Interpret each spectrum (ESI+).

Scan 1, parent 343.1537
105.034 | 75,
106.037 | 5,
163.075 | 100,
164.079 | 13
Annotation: Tentatively Di(propylene glycol) dibenzoate, CC(COCC(C)OC(=O)c1ccccc1)OC(=O)c1ccccc1 (C20H22O5, [M+H]+). Class: Benzene and substituted derivatives. Estimated probability 0.61. tR 3.0 min.
Possible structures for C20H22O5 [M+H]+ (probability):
  Di(propylene glycol) dibenzoate, CC(COCC(C)OC(=O)c1ccccc1)OC(=O)c1ccccc1 0.61
  2-(2-benzoyloxypropoxy)propyl benzoate, CC(COC(=O)c1ccccc1)OCC(C)OC(=O)c1ccccc1 0.11
  3-(3-benzoyloxypropoxy)propyl benzoate, O=C(OCCCOCCCOC(=O)c1ccccc1)c1ccccc1 0.10
  2-(1-benzoyloxypropan-2-yloxy)propyl benzoate, CC(COC(=O)c1ccccc1)OC(C)COC(=O)c1ccccc1 0.09
  other 0.09

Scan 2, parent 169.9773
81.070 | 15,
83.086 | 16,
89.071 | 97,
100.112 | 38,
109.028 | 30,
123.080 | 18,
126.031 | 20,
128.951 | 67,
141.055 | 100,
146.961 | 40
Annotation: Formula: undetermined. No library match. tR 3.0 min.

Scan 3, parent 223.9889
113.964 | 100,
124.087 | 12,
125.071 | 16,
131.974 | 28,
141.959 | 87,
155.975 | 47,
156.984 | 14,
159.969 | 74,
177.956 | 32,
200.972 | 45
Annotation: Reads as inorganic or metal-containing ion. Estimated probability 0.80. tR 3.0 min.

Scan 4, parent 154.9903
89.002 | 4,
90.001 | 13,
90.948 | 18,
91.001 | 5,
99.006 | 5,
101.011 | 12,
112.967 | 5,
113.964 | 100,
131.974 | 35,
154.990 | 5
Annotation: Reads as inorganic or metal-containing ion. Estimated probability 0.80. tR 3.0 min.

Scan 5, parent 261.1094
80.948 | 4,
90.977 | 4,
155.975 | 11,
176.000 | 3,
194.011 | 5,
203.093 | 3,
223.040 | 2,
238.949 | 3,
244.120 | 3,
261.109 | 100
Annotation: Composition C13H18NaO4+; not identified further. This ion alone may not settle the call. tR 3.0 min.

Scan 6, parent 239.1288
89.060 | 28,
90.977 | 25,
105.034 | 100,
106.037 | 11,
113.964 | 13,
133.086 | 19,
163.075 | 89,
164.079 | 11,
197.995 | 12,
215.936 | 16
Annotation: Ion C13H19O4+, likely [M+H]+ of C13H18O4; structure open. This scan alone may not settle the call. Estimated probability 0.91. tR 3.0 min.
Possible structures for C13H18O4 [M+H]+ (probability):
  2-[2-(2-methoxyethoxy)ethoxy]-1-phenylethanone, COCCOCCOCC(=O)c1ccccc1 0.12
  1-(2-hydroxypropoxy)propan-2-yl benzoate, CC(O)COCC(C)OC(=O)c1ccccc1 0.08
  other 0.80

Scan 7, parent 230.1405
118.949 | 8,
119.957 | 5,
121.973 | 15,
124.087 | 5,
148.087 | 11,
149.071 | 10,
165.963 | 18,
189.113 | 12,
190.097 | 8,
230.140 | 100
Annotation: Ion formula probably C12H16N5+. This scan alone may not settle the call. tR 3.0 min.

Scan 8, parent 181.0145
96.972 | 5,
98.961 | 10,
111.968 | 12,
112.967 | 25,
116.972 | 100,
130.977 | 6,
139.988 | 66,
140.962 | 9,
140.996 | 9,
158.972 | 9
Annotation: Reads as inorganic or metal-containing ion. Estimated probability 0.80. tR 3.0 min.

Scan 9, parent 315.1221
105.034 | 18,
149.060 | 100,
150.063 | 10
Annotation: Assigned ions: 149.060 C9H9O2+, 105.034 C7H5O+. Likely Diethylene glycol dibenzoate, O=C(OCCOCCOC(=O)c1ccccc1)c1ccccc1 (C18H18O5, [M+H]+). Estimated probability 0.84. tR 3.0 min.
Possible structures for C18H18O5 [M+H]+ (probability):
  Diethylene glycol dibenzoate, O=C(OCCOCCOC(=O)c1ccccc1)c1ccccc1 0.84
  other 0.16

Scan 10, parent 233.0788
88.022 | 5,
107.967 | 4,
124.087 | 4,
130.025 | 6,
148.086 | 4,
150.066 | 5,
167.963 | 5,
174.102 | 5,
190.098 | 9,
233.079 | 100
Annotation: Composition C11H14NaO4+; not identified further. This scan alone may not settle the call. tR 3.0 min.

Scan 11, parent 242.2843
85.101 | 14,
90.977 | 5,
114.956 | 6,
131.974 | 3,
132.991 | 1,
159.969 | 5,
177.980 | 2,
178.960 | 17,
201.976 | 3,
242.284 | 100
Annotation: Composition C16H36N+; not identified further. tR 3.0 min.

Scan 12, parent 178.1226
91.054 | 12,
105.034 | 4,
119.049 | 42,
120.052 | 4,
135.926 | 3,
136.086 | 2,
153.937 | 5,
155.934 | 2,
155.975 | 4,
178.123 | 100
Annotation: Mass differences fit C3H9N to 119.049. Main product ions: 119.049 C8H7O+, 105.034 C7H5O+, 91.054 C7H7+. Ion formula probably C11H16NO+. Estimated probability 0.77. tR 2.9 min.
Possible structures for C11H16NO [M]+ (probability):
  trimethyl(phenacyl)azanium, C[N+](C)(C)CC(=O)c1ccccc1 0.29
  other 0.71

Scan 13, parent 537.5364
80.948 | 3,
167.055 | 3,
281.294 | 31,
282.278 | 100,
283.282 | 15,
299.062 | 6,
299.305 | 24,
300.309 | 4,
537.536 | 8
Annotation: Main product ions: 282.278 C18H36NO+, 281.294 C18H37N2+. [M+H]+ of C34H68N2O2; a weak lead is N-[2-(hexadecanoylamino)ethyl]hexadecanamide, CCCCCCCCCCCCCCCC(=O)NCCNC(=O)CCCCCCCCCCCCCCC or something close to it. Class: Fatty Acyls. Estimated probability 0.51. tR 3.0 min.
Possible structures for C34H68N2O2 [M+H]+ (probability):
  N-[2-(hexadecanoylamino)ethyl]hexadecanamide, CCCCCCCCCCCCCCCC(=O)NCCNC(=O)CCCCCCCCCCCCCCC 0.40
  other 0.60

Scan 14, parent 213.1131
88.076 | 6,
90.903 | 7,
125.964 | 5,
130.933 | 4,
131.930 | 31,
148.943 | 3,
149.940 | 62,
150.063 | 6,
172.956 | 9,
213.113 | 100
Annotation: Reads as inorganic or metal-containing ion. Estimated probability 0.80. tR 3.0 min.

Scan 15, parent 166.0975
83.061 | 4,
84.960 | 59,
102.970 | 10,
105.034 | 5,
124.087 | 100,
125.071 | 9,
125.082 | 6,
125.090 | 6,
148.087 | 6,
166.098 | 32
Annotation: Mass differences fit C2H2O to 124.087. Main product ions: 148.087 C8H10N3+, 125.071 C6H9N2O+, 124.087 C6H10N3+, 105.034 C7H5O+. Ion formula probably C8H12N3O+. Estimated probability 0.68. tR 3.0 min.
Possible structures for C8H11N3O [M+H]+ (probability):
  N-(4,6-dimethylpyrimidin-2-yl)acetamide, CC(=O)Nc1nc(C)cc(C)n1 0.04
  1-(4,6-dimethyl-1,3,5-triazin-2-yl)propan-2-one, CC(=O)Cc1nc(C)nc(C)n1 0.03
  N-(2,6-dimethylpyrimidin-4-yl)acetamide, CC(=O)Nc1cc(C)nc(C)n1 (in silico) 0.03
  other 0.90

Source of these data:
MS platform: Q Exactive
Method: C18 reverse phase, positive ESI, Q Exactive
Run type: blank
Repository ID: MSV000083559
